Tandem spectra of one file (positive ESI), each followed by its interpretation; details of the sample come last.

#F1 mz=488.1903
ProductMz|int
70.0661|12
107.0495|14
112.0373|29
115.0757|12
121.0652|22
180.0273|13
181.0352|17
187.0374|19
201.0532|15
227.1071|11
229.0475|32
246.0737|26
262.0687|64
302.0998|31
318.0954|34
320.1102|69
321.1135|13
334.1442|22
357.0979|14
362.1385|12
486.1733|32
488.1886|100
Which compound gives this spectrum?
Tentative composition C23H31NNaO9+. RT = 5.7 min.
Peaks:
70.0661: C4H8N+
107.0495: C7H7O+
112.0373: C3H7NNaO2+
115.0757: C6H11O2+
121.0652: C8H9O+
180.0273: C6H7NNaO4+
181.0352: C5H9O7+
187.0374: C9H8NaO3+
201.0532: C10H10NaO3+
227.1071: C15H15O2+
229.0475: C11H10NaO4+
246.0737: C11H13NNaO4+
262.0687: C11H13NNaO5+
302.0998: C14H17NNaO5+ (C9H14O4 lost)
318.0954: C14H17NNaO6+ (C9H14O3 lost)
320.1102: C14H19NNaO6+ (C9H12O3 lost)
488.1886: precursor

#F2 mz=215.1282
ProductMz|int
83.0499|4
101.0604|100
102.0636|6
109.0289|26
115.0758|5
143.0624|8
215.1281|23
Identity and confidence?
Tentative composition C11H19O4+. Another ion of the same compound would help confirm this. RT = 5.7 min.
Peaks:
83.0499: C5H7O+ (C6H12O3 lost)
101.0604: C5H9O2+ (C6H10O2 lost)
109.0289: C6H5O2+ (C5H14O2 lost)
115.0758: C6H11O2+ (C5H8O2 lost)
215.1281: precursor

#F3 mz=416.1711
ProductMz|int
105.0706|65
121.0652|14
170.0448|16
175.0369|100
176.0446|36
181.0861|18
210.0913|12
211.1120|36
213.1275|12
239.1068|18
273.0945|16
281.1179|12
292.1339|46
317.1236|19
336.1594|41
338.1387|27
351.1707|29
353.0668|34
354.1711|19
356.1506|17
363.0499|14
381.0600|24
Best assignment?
Probably not a sample metabolite as such: calcium adduct ion, CaC17H29N4O4Na+. RT = 5.7 min

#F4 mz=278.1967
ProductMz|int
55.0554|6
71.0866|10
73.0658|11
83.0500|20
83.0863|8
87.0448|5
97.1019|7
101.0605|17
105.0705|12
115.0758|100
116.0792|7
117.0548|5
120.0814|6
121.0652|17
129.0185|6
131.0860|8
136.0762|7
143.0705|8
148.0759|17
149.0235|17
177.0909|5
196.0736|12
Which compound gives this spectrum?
Candidate ion formulas, none certain: C13H28NO5+ (85% of fragment height). The first would be C13H24O5 as [M+NH4]+. If C13H28NO5+: assigned ions: 143.0705 C7H11O3+, 131.0860 C10H11+, 129.0185 C5H5O4+, 121.0652 C8H9O+, 117.0548 C5H9O3+, 115.0758 C6H11O2+, 105.0705 C8H9+, 101.0605 C5H9O2+, 97.1019 C7H13+, 87.0448 C4H7O2+, 83.0863 C6H11+, 83.0500 C5H7O+, 73.0658 C4H9O+, 71.0866 C5H11+. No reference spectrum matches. RT = 5.7 min

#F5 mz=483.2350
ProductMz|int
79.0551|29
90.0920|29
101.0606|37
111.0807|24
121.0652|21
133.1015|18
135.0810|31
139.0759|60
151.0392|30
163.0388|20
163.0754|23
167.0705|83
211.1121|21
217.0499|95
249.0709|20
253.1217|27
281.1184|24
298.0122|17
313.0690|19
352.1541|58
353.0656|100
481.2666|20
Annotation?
Fragments with one fitting formula: 133.1015 C10H13+, 101.0606 C5H9O2+, 90.0920 C4H12NO+, 79.0551 C6H7+. No confident formula. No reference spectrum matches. RT = 5.7 min

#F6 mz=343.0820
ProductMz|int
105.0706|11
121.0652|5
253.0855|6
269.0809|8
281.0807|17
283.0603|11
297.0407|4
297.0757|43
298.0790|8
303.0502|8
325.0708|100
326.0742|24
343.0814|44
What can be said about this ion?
Tentative composition C18H15O7+. This scan alone may not settle the call. RT = 5.7 min.
Peaks:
105.0706: C8H9+
121.0652: C8H9O+
253.0855: C16H13O3+ (C2H2O4 lost)
269.0809: C16H13O4+ (C2H2O3 lost)
281.0807: C17H13O4+ (CH2O3 lost)
283.0603: C16H11O5+ (C2H4O2 lost)
297.0407: C16H9O6+ (C2H6O lost)
297.0757: C17H13O5+ (CH2O2 lost)
303.0502: C15H11O7+ (C3H4 lost)
325.0708: C18H13O6+ (H2O lost)
343.0814: precursor

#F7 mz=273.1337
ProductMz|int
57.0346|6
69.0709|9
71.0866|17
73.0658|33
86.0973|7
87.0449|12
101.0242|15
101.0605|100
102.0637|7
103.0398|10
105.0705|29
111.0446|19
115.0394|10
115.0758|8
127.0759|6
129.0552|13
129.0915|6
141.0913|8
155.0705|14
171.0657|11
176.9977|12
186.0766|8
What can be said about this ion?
Tentative composition C13H21O6+. Another ion of the same compound would help confirm this. RT = 5.7 min.
Peaks:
57.0346: C3H5O+
69.0709: C5H9+
71.0866: C5H11+
73.0658: C4H9O+
87.0449: C4H7O2+ (C9H14O4 lost)
101.0242: C4H5O3+ (C9H16O3 lost)
101.0605: C5H9O2+ (C8H12O4 lost)
103.0398: C4H7O3+ (C9H14O3 lost)
105.0705: C8H9+ (C5H12O6 lost)
111.0446: C6H7O2+ (C7H14O4 lost)
115.0394: C5H7O3+ (C8H14O3 lost)
115.0758: C6H11O2+ (C7H10O4 lost)
127.0759: C7H11O2+ (C6H10O4 lost)
129.0552: C6H9O3+ (C7H12O3 lost)
129.0915: C7H13O2+ (C6H8O4 lost)
141.0913: C8H13O2+ (C5H8O4 lost)
155.0705: C8H11O3+ (C5H10O3 lost)
171.0657: C8H11O4+ (C5H10O2 lost)

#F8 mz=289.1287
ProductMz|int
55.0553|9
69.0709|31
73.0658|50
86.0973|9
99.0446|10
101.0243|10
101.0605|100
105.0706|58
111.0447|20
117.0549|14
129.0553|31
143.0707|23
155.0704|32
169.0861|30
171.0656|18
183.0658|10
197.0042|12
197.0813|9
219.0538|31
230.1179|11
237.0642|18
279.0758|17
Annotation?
Mass differences fit C6H10O4 to 143.0707. Candidate ion formulas, none certain: C13H21O7+ (79% of fragment height); C14H17N4O3+ (74% of fragment height). The first would be C13H20O7 as [M+H]+. If C13H21O7+: main product ions: 197.0813 C10H13O4+, 183.0658 C9H11O4+, 171.0656 C8H11O4+, 169.0861 C9H13O3+, 155.0704 C8H11O3+, 143.0707 C7H11O3+, 129.0553 C6H9O3+, 117.0549 C5H9O3+, 111.0447 C6H7O2+, 105.0706 C8H9+, 101.0605 C5H9O2+, 101.0243 C4H5O3+, 99.0446 C5H7O2+, 73.0658 C4H9O+, 69.0709 C5H9+, 55.0553 C4H7+. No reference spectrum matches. RT = 5.7 min

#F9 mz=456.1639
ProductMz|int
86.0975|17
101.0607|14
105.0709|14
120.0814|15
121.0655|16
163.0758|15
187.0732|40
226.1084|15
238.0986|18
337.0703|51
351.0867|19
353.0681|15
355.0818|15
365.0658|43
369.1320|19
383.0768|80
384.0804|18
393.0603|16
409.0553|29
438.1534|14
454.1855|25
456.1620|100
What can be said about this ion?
Mass differences fit H2O to 438.1534. Fragments with one fitting formula: 121.0655 C8H9O+, 120.0814 C8H10N+, 105.0709 C8H9+, 101.0607 C5H9O2+, 86.0975 C5H12N+. No confident formula. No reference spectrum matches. RT = 5.7 min

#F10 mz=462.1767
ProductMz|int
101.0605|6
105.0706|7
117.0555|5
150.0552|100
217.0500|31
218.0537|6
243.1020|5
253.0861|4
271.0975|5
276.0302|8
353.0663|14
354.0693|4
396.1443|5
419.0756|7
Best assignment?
Fragments with one fitting formula: 105.0706 C8H9+, 101.0605 C5H9O2+. No confident formula. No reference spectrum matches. RT = 5.7 min

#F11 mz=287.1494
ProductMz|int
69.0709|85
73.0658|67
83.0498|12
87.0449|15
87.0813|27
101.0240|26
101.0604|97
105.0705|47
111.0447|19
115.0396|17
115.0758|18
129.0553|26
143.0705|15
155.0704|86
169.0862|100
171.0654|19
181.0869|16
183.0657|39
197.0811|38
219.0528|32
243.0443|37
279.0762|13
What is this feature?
Fragments with one fitting formula: 129.0553 C6H9O3+, 115.0396 C5H7O3+, 111.0447 C6H7O2+, 105.0705 C8H9+, 101.0604 C5H9O2+, 101.0240 C4H5O3+, 87.0813 C5H11O+, 87.0449 C4H7O2+, 83.0498 C5H7O+, 73.0658 C4H9O+, 69.0709 C5H9+. No confident formula. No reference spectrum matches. RT = 5.7 min

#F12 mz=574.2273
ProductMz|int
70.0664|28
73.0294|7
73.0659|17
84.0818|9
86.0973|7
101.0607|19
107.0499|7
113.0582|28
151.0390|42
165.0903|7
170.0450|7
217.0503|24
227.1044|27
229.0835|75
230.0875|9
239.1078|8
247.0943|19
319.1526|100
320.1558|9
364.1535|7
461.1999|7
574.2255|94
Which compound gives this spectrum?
Fragments with one fitting formula: 107.0499 C7H7O+, 101.0607 C5H9O2+, 86.0973 C5H12N+, 84.0818 C5H10N+, 73.0659 C4H9O+, 73.0294 C3H5O2+. No confident formula. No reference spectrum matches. RT = 5.8 min

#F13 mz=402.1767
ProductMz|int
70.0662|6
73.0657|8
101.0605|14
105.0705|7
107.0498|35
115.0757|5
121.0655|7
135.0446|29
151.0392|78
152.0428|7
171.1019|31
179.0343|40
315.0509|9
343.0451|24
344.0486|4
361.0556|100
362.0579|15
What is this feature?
Fragments with one fitting formula: 121.0655 C8H9O+, 107.0498 C7H7O+, 105.0705 C8H9+, 101.0605 C5H9O2+, 73.0657 C4H9O+, 70.0662 C4H8N+. No confident formula. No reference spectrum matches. RT = 5.8 min

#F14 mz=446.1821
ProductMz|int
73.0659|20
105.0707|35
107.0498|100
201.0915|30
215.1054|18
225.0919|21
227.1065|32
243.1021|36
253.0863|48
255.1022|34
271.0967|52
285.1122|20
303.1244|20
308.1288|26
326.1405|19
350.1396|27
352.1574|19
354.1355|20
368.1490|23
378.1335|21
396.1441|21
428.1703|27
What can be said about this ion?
Reads as metal adduct ion. RT = 5.8 min

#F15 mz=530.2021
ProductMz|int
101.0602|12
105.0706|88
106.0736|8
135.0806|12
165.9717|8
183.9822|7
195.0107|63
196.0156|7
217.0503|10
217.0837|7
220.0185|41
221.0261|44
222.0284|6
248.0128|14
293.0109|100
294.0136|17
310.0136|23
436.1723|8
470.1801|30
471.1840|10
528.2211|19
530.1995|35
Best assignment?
Fragments with one fitting formula: 105.0706 C8H9+, 101.0602 C5H9O2+. No confident formula. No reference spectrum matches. RT = 5.8 min

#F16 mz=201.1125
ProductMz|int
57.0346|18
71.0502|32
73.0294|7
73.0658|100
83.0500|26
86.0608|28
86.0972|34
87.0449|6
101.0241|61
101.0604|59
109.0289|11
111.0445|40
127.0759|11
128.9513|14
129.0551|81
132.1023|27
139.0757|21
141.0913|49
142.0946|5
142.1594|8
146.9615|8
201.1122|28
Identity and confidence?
Possibly a dimer of the ion at 101.0604. Mass differences fit C2H4O2 to 141.0913. Fragments with one fitting formula: 101.0604 C5H9O2+, 101.0241 C4H5O3+, 87.0449 C4H7O2+, 83.0500 C5H7O+, 73.0658 C4H9O+, 73.0294 C3H5O2+, 71.0502 C4H7O+, 57.0346 C3H5O+. No confident formula. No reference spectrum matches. RT = 5.8 min

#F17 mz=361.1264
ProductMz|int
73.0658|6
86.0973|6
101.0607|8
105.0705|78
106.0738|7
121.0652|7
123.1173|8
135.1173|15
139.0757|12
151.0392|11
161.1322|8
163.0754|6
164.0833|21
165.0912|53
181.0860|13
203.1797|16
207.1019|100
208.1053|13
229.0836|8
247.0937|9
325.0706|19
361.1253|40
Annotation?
Fragments with one fitting formula: 161.1322 C12H17+, 135.1173 C10H15+, 123.1173 C9H15+, 105.0705 C8H9+, 101.0607 C5H9O2+, 86.0973 C5H12N+, 73.0658 C4H9O+. No confident formula. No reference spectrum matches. RT = 5.8 min

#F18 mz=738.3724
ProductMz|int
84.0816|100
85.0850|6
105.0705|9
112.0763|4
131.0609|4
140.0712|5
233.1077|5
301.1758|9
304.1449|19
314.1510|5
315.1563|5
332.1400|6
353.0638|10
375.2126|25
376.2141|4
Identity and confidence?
Fragments with one fitting formula: 140.0712 C7H10NO2+, 105.0705 C8H9+, 84.0816 C5H10N+. No confident formula. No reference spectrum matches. RT = 5.8 min

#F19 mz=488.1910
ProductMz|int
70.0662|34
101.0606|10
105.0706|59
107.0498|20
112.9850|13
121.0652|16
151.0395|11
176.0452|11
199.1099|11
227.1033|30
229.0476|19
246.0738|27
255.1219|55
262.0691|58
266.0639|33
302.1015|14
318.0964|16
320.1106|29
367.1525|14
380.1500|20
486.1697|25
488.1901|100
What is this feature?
Fragments with one fitting formula: 107.0498 C7H7O+, 105.0706 C8H9+, 101.0606 C5H9O2+, 70.0662 C4H8N+. No confident formula. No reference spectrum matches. RT = 5.8 min

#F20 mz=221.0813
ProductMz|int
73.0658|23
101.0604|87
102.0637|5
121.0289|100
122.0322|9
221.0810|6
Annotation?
Ion C12H13O4+, likely [M+H]+ of C12H12O4; structure open. This scan alone may not settle the call. RT = 5.9 min.
Peaks:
73.0658: C4H9O+ (C8H4O3 lost)
101.0604: C5H9O2+ (C7H4O2 lost)
121.0289: C7H5O2+ (C5H8O2 lost)
221.0810: precursor

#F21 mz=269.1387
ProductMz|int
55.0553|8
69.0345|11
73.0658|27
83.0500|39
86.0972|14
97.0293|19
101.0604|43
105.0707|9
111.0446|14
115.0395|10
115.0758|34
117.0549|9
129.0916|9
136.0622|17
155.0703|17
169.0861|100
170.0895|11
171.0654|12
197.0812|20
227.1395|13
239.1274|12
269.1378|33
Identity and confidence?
Fragments with one fitting formula: 117.0549 C5H9O3+, 115.0395 C5H7O3+, 111.0446 C6H7O2+, 105.0707 C8H9+, 101.0604 C5H9O2+, 97.0293 C5H5O2+, 86.0972 C5H12N+, 83.0500 C5H7O+, 73.0658 C4H9O+, 69.0345 C4H5O+, 55.0553 C4H7+. No confident formula. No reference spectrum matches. RT = 5.9 min

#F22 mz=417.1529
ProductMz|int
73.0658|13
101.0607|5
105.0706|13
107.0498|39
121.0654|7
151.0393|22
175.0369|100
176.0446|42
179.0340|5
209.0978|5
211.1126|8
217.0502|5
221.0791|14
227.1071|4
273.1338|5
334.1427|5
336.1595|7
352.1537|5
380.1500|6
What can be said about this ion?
Fragments with one fitting formula: 121.0654 C8H9O+, 107.0498 C7H7O+, 105.0706 C8H9+, 73.0658 C4H9O+. Candidate ion formulas, none certain: C20H26NaO8+ (100% of fragment height). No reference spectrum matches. RT = 5.9 min

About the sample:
Organism or sample type: Fusarium fujikuroi
Acquired on: Q Exactive
Study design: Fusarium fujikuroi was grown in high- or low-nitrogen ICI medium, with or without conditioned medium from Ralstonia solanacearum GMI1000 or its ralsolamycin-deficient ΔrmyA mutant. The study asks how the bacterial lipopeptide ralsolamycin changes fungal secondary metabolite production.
Material: culture extract
Medium: low-nitrogen ICI medium (6 mM NH4NO3)
Treatment: unconditioned medium control
Project: Fusarium
MassIVE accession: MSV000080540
